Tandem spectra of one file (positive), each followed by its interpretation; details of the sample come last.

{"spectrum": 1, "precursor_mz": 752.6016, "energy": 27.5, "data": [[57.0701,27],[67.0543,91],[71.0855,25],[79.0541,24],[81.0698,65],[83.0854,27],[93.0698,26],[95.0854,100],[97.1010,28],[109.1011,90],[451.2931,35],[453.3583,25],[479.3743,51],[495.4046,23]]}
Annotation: Tentative composition C44H82NO8+. Estimated probability 0.51.
Annotated peaks: 57.0701 = C4H9+ | 67.0543 = C5H7+ | 71.0855 = C5H11+ | 79.0541 = C6H7+ | 81.0698 = C6H9+ | 83.0854 = C6H11+ | 93.0698 = C7H9+ | 95.0854 = C7H11+ | 97.1010 = C7H13+ | 109.1011 = C8H13+ | 451.2931 = C25H41NO6+• | 495.4046 = C30H55O5+

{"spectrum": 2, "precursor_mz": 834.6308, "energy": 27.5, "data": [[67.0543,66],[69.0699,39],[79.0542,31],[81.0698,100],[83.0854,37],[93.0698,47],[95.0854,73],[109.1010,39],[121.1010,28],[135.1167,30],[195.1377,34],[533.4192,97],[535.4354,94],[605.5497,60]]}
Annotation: Small ions: 135.1167 C10H15+, 109.1010 C8H13+, 95.0854 C7H11+, 93.0698 C7H9+, 83.0854 C6H11+, 81.0698 C6H9+, 79.0542 C6H7+, 69.0699 C5H9+, 67.0543 C5H7+. No confident formula. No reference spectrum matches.

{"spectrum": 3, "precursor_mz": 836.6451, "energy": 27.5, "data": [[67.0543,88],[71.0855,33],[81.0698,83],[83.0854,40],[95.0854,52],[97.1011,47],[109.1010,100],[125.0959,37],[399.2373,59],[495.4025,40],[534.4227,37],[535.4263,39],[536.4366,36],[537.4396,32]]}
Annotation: Small ions: 125.0959 C8H13O+, 109.1010 C8H13+, 97.1011 C7H13+, 95.0854 C7H11+, 83.0854 C6H11+, 81.0698 C6H9+, 71.0855 C5H11+, 67.0543 C5H7+. No confident formula. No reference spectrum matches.

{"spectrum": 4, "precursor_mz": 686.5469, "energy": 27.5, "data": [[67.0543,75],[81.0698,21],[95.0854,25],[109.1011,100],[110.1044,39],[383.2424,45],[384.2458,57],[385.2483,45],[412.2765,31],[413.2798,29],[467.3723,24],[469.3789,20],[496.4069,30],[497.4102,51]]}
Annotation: Small ions: 109.1011 C8H13+, 95.0854 C7H11+, 81.0698 C6H9+, 67.0543 C5H7+. No confident formula. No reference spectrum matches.

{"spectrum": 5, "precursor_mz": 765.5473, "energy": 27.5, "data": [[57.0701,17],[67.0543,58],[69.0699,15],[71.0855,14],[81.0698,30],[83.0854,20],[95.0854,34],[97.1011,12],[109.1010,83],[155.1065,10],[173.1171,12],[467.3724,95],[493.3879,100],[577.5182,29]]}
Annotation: Ion C42H78NaO10+, likely [M+Na]+ of C42H78O10; structure open. Another ion of the same compound would help confirm this. Estimated probability 0.88.
Annotated peaks: 57.0701 = C4H9+ | 67.0543 = C5H7+ | 69.0699 = C5H9+ | 71.0855 = C5H11+ | 81.0698 = C6H9+ | 83.0854 = C6H11+ | 95.0854 = C7H11+ | 97.1011 = C7H13+ | 109.1010 = C8H13+ | 155.1065 = C9H15O2+ | 173.1171 = C9H17O3+ | 467.3724 = C28H51O5+ | 493.3879 = C30H53O5+ | 577.5182 = C37H69O4+

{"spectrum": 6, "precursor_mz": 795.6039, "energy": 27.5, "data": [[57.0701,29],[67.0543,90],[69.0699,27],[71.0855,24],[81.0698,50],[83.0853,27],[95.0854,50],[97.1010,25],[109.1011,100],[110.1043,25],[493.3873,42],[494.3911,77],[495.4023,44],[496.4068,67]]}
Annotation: Small ions: 109.1011 C8H13+, 97.1010 C7H13+, 95.0854 C7H11+, 83.0853 C6H11+, 81.0698 C6H9+, 71.0855 C5H11+, 69.0699 C5H9+, 67.0543 C5H7+, 57.0701 C4H9+. No confident formula. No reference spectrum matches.

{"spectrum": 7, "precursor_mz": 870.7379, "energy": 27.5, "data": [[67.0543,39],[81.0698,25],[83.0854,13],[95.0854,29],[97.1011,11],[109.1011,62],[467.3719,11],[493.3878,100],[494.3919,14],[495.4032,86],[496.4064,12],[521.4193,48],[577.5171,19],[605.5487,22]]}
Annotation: Small ions: 109.1011 C8H13+, 97.1011 C7H13+, 95.0854 C7H11+, 83.0854 C6H11+, 81.0698 C6H9+, 67.0543 C5H7+. No confident formula. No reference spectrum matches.

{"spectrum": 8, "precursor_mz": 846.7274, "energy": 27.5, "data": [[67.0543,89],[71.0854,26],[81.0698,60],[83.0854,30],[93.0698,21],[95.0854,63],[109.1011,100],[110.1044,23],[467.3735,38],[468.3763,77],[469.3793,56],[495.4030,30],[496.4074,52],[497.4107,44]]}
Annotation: Small ions: 109.1011 C8H13+, 95.0854 C7H11+, 93.0698 C7H9+, 83.0854 C6H11+, 81.0698 C6H9+, 71.0854 C5H11+, 67.0543 C5H7+. No confident formula. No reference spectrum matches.
